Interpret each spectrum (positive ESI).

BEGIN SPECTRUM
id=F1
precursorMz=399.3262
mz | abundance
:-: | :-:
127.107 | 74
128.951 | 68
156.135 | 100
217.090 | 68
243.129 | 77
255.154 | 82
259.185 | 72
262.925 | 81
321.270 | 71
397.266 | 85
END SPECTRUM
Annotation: Ion formula probably C27H43O2+. This scan alone may not settle the call. Elutes at 525 s.

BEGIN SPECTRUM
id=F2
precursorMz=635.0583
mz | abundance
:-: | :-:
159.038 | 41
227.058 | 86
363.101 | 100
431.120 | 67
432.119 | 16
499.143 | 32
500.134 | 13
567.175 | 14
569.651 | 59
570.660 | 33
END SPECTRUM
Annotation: Likely inorganic or metal-containing ion. This scan alone may not settle the call. Elutes at 695 s.

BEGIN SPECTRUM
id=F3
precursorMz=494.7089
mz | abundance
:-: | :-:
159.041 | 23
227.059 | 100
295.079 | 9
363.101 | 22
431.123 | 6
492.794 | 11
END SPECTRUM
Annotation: Likely inorganic or metal-containing ion. This scan alone may not settle the call. Elutes at 737 s.

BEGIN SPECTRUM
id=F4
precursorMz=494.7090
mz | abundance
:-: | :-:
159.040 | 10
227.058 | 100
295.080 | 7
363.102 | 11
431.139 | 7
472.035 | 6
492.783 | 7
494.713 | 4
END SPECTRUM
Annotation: Likely inorganic or metal-containing ion. This scan alone may not settle the call. Elutes at 739 s.

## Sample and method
Organism: Cyanobacteria
MS platform: maXis
Preparation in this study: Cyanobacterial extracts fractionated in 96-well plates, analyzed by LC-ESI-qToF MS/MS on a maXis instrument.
Method: LC-ESI-qToF MS/MS, maXis
Title: Cyanobacteria
Repository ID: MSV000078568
